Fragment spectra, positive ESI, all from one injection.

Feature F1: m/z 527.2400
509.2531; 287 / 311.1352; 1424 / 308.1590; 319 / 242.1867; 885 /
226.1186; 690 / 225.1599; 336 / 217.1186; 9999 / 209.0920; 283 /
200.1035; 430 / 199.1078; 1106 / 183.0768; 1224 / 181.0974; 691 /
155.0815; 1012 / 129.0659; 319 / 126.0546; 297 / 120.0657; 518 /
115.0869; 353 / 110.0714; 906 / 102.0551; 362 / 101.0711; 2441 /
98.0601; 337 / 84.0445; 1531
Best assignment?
Fragments with one fitting formula: 155.0815 C7H11N2O2+, 120.0657 C4H10NO3+, 110.0714 C5H8N3+, 101.0711 C4H9N2O+, 84.0445 C4H6NO+. No confident formula. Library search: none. Retention time: 0.6 min.

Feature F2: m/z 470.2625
470.2637; 7446 [C21H36N5O7+ (precursor)] / 452.2527; 622 [C21H34N5O6+] / 373.2076; 1231 [C16H29N4O6+] / 365.2193; 3808 [C18H29N4O4+] /
337.2237; 5351 / 316.1870; 3520 [C14H26N3O5+] / 268.1661; 1517 [C13H22N3O3+] / 252.1346; 2641 [C12H18N3O3+] /
244.1294; 8778 [C10H18N3O4+] / 240.1711; 1830 [C12H22N3O2+] / 219.1351; 735 [C9H19N2O4+] / 211.1444; 3747 [C11H19N2O2+] /
196.1093; 652 / 183.1494; 9999 [C10H19N2O+] / 181.1338; 2279 [C10H17N2O+] / 155.0817; 9120 [C7H11N2O2+] /
147.0764; 1876 [C5H11N2O3+] / 129.1025; 1096 [C6H13N2O+] / 127.0867; 3481 [C6H11N2O+] / 110.0716; 730 [C5H8N3+] /
86.0966; 2922 [C5H12N+] / 84.0811; 588 [C5H10N+]
What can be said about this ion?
Ion C21H36N5O7+, likely [M+H]+ of C21H35N5O7; structure open. Likely class: Polypeptides. (p = 0.84). Retention time: 1.6 min.
Possible structures for C21H35N5O7 [M+H]+ (probability): CCC(C)C(NC(=O)C1CCCN1C(=O)CNC(=O)C1CCCN1)C(=O)NC(CO)C(=O)O (in silico), p=8%; CCC(C)C(NC(=O)C1CCCN1C(=O)C1CCCN1C(=O)CN)C(=O)NC(CO)C(=O)O (in silico), p=3%; not listed, p=89%

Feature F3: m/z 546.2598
454.2201; 1223 [C21H32N3O8+] / 426.2249; 4467 [C20H32N3O7+] / 341.1360; 8500 [C15H21N2O7+] / 340.1332; 4585 [C15H22N3O4S+] /
302.1138; 1131 [C7H20N5O6S+] / 246.1357; 1231 [C12H16N5O+] / 245.1320; 1673 / 218.1404; 4016 [C11H16N5+] /
217.1373; 6157 [C10H21N2OS+] / 210.0959; 1772 / 209.0925; 2265 [C10H13N2O3+] / 199.1081; 1420 [C9H15N2O3+] /
189.1235; 1930 [C8H17N2O3+] / 182.1009; 1750 / 181.0972; 3274 [C9H13N2O2+] / 170.0604; 1963 /
159.0918; 2149 [C10H11N2+] / 105.0568; 1612 / 104.0529; 9555 [C4H10NS+] / 87.0999; 2252 /
86.0966; 9999 [C5H12N+] / 84.0445; 1174 [C4H6NO+]
Which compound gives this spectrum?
Ion C23H40N5O8S+, likely [M+H]+ of C23H39N5O8S; structure open. Likely class: Polypeptides. A better scan would help confirm this. (p = 0.92). Retention time: 2.0 min.
Possible structures for C23H39N5O8S [M+H]+ (probability): CSCCC(NC(=O)C1CCCN1C(=O)C(N)CCC(=O)O)C(=O)NC(CC(C)C)C(=O)NCC(=O)O (in silico), p=10%; CCC(C)C(NC(=O)C(CCSC)NC(=O)C1CCCN1C(=O)C(N)CCC(=O)O)C(=O)NCC(=O)O (in silico), p=4%; not listed, p=86%

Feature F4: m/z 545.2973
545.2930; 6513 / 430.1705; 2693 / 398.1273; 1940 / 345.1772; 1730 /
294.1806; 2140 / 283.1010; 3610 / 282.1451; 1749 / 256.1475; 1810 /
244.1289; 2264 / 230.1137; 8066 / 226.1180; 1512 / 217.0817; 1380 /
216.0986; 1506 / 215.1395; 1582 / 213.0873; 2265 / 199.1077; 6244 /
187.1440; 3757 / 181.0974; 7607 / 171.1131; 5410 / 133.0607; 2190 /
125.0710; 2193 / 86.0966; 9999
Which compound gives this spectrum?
Fragments with one fitting formula: 171.1131 C8H15N2O2+, 125.0710 C6H9N2O+, 86.0966 C5H12N+. Formula candidates: C28H41N4O7+, score 0.27. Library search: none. Retention time: 1.5 min.

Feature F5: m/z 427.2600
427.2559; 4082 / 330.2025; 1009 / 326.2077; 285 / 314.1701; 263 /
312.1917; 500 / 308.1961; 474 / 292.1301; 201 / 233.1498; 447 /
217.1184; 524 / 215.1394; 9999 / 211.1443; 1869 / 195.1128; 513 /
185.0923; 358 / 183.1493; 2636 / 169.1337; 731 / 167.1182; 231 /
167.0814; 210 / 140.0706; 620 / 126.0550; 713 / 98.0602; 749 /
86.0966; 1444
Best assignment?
Fragments with one fitting formula: 169.1337 C9H17N2O+, 140.0706 C7H10NO2+, 126.0550 C6H8NO2+, 98.0602 C5H8NO+, 86.0966 C5H12N+. Formula candidates: C25H35N2O4+, score 0.30. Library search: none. Retention time: 1.6 min.

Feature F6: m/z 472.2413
472.2369; 791 [C20H34N5O8+ (precursor)] / 454.2304; 9320 [C20H32N5O7+] / 409.2093; 774 [C19H29N4O6+] / 355.1616; 2541 [C15H23N4O6+] /
338.1352; 2668 [C15H20N3O6+] / 337.1513; 597 [C15H21N4O5+] / 247.1288; 1505 [C10H19N2O5+] / 245.1124; 588 /
229.1185; 9408 [C10H17N2O4+] / 211.1078; 2302 [C10H15N2O3+] / 209.0922; 4499 [C10H13N2O3+] / 208.1083; 9999 [C10H14N3O2+] /
199.1077; 648 [C9H15N2O3+] / 183.1130; 6425 [C9H15N2O2+] / 181.0973; 5590 [C9H13N2O2+] / 180.1134; 4841 [C9H14N3O+] /
133.0609; 1152 [C4H9N2O3+] / 118.0863; 1841 [C5H12NO2+] / 102.0551; 6874 [C4H8NO2+] / 86.0966; 903 [C5H12N+] /
84.0446; 3706 [C4H6NO+] / 83.0606; 2658 [C4H7N2+]
Best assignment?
Ion C20H34N5O8+, likely [M+H]+ of C20H33N5O8; structure open. (p = 0.72). Retention time: 1.5 min.
Possible structures for C20H33N5O8 [M+H]+ (probability): CC(C)C(NC(=O)C(CCC(=O)O)NC(=O)C1CCCN1C(=O)C(N)CCC(N)=O)C(=O)O (in silico), p=13%; CC(C)C(NC(=O)C(CCC(=O)O)NC(=O)C(CCC(N)=O)NC(=O)C1CCCN1)C(=O)O (in silico), p=3%; not listed, p=84%

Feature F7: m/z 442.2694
327.1742; 479 [C24H23O+] / 230.1137; 9999 [C9H16N3O4+] / 228.1061; 413 / 227.1029; 437 [C10H15N2O4+] /
213.1598; 247 / 213.0871; 1365 [C9H13N2O4+] / 198.1321; 272 / 197.1285; 383 /
185.1649; 759 [C10H21N2O+] / 170.1373; 461 / 169.1336; 612 [C9H17N2O+] / 133.0608; 817 [C4H9N2O3+] /
116.0707; 418 [C5H10NO2+] / 86.0966; 1244 [C5H12N+]
Which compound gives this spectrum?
Tentative composition C25H36N3O4+. This spectrum alone may not be enough to confirm it. (p = 0.62). Retention time: 1.0 min.

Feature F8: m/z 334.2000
316.1867; 683 [C14H26N3O5+] / 215.1394; 2578 [C10H19N2O3+] / 201.1234; 774 [C9H17N2O3+] / 187.1443; 9999 [C9H19N2O2+] /
185.0923; 263 / 173.1286; 252 / 143.1180; 538 [C7H15N2O+] / 142.1228; 594 [C8H16NO+] /
120.0657; 437 [C4H10NO3+] / 101.0711; 1384 [C4H9N2O+] / 86.0966; 2881 [C5H12N+] / 84.0446; 202
Annotation?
Tentative composition C14H28N3O6+. (p = 0.79). Retention time: 0.6 min.
Possible structures for C14H27N3O6 [M+H]+ (probability): Thr-Ile-Thr, CCC(C)C(NC(=O)C(N)C(C)O)C(=O)NC(C(=O)O)C(C)O, p=7%; Thr-Leu-Thr, CC(C)CC(NC(=O)C(N)C(C)O)C(=O)NC(C(=O)O)C(C)O, p=4%; not listed, p=89%

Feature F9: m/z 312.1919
312.1924; 1800 [C15H26N3O4+ (precursor)] / 302.1023; 418 / 284.0923; 713 / 215.1396; 2536 [C10H19N2O3+] /
201.1243; 535 [C9H17N2O3+] / 197.1285; 5219 [C10H17N2O2+] / 183.1131; 372 / 169.1338; 9999 [C9H17N2O+] /
126.0552; 240 / 116.0708; 2893 [C5H10NO2+] / 110.0715; 629 [C5H8N3+] / 102.0552; 420 [C4H8NO2+] /
86.0966; 248
What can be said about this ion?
Tentatively Val-pro-pro, CC(C)C(N)C(=O)N1CCCC1C(=O)N1CCCC1C(=O)O or a related isomer (C15H25N3O4, [M+H]+). (p = 0.52). Retention time: 0.9 min.
Possible structures for C15H25N3O4 [M+H]+ (probability): Val-pro-pro, CC(C)C(N)C(=O)N1CCCC1C(=O)N1CCCC1C(=O)O, p=35%; not listed, p=65%

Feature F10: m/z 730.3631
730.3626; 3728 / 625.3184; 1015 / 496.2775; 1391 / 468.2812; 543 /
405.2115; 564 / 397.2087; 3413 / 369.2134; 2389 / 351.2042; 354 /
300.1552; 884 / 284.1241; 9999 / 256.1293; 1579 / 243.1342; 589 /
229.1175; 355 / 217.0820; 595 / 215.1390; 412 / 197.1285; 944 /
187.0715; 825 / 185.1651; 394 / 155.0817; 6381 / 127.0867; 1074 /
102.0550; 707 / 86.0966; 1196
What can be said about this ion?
Fragments with one fitting formula: 155.0817 C7H11N2O2+, 127.0867 C6H11N2O+, 102.0550 C4H8NO2+, 86.0966 C5H12N+. Formula candidates: C40H52N5O6S+, score 0.14. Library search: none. Retention time: 1.8 min.

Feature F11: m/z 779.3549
779.3562; 9999 [C32H52N8NaO13+ (precursor)] / 761.3534; 276 / 717.3582; 272 / 678.3041; 990 /
661.2806; 820 / 564.2468; 220 / 488.2590; 243 / 440.3032; 197 /
433.1725; 1101 / 405.1747; 1230 / 403.1605; 272 / 375.1653; 323 /
338.8426; 204 / 192.0775; 271 [C9H10N3O2+]
Identity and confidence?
Ion C32H52N8NaO13+, likely [M+Na]+ of C32H52N8O13; structure open. Another ion of the same compound would help confirm this. (p = 0.76). Retention time: 1.8 min.

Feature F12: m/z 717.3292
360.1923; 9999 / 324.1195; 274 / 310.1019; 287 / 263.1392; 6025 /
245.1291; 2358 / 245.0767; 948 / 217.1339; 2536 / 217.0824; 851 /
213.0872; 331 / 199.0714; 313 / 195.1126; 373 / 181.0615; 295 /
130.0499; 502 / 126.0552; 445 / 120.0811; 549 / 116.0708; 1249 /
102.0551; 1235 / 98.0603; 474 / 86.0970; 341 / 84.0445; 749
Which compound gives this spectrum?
Fragments with one fitting formula: 130.0499 C5H8NO3+, 120.0811 C8H10N+, 116.0708 C5H10NO2+, 102.0551 C4H8NO2+, 84.0445 C4H6NO+. Formula candidates: C29H53N2O18+, score 0.29. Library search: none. Retention time: 2.1 min.

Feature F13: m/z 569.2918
569.2934; 9999 [C25H41N6O9+ (precursor)] / 552.2673; 1483 [C25H38N5O9+] / 472.2403; 937 [C20H34N5O8+] / 455.2094; 589 /
437.2418; 1046 / 409.2457; 801 [C20H33N4O5+] / 340.1865; 794 [C16H26N3O5+] / 324.1553; 1765 [C15H22N3O5+] /
296.1614; 472 [C14H22N3O4+] / 246.1455; 719 [C10H20N3O4+] / 227.1022; 4577 [C10H15N2O4+] / 215.1396; 983 [C10H19N2O3+] /
199.1078; 2717 [C9H15N2O3+] / 197.1290; 485 [C10H17N2O2+] / 195.1129; 1131 [C10H15N2O2+] / 167.1183; 418 [C9H15N2O+] /
133.0608; 1349 [C4H9N2O3+] / 126.0550; 1252 [C6H8NO2+] / 110.0714; 1850 [C5H8N3+] / 102.0550; 882 [C4H8NO2+] /
98.0601; 1132 [C5H8NO+] / 86.0966; 1543 [C5H12N+]
Best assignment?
Ion C25H41N6O9+, likely [M+H]+ of C25H40N6O9; structure open. (p = 0.86). Retention time: 1.6 min.
Possible structures for C25H40N6O9 [M+H]+ (probability): CCC(C)C(NC(=O)C(CCC(=O)O)NC(=O)C1CCCN1C(=O)C1CCCN1)C(=O)NC(CC(N)=O)C(=O)O, p=20%; CC(C)CC(NC(=O)C(CCC(=O)O)NC(=O)C1CCCN1C(=O)C1CCCN1)C(=O)NC(CC(N)=O)C(=O)O (in silico), p=4%; not listed, p=76%

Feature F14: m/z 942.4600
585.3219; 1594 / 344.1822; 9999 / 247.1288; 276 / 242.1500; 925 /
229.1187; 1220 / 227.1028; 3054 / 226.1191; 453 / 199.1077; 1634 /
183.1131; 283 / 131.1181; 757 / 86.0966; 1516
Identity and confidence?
Fragments with one fitting formula: 131.1181 C6H15N2O+, 86.0966 C5H12N+. No confident formula. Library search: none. Retention time: 2.0 min.

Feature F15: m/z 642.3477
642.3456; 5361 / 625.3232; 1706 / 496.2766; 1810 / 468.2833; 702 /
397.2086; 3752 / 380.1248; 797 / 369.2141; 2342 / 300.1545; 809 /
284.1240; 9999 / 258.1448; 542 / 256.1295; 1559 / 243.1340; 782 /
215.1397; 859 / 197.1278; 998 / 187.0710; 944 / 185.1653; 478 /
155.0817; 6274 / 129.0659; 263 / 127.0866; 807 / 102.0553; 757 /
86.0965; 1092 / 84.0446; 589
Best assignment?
Fragments with one fitting formula: 155.0817 C7H11N2O2+, 127.0866 C6H11N2O+, 102.0553 C4H8NO2+, 86.0965 C5H12N+, 84.0446 C4H6NO+. Formula candidates: C33H48N5O8+, score 0.10. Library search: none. Retention time: 1.7 min.

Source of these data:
The study covers: Pseudomonas, Bacillus
Instrument: Q Exactive
Medium: LB
Time: 96 hours
Study: Pseud Bac timecourse
MassIVE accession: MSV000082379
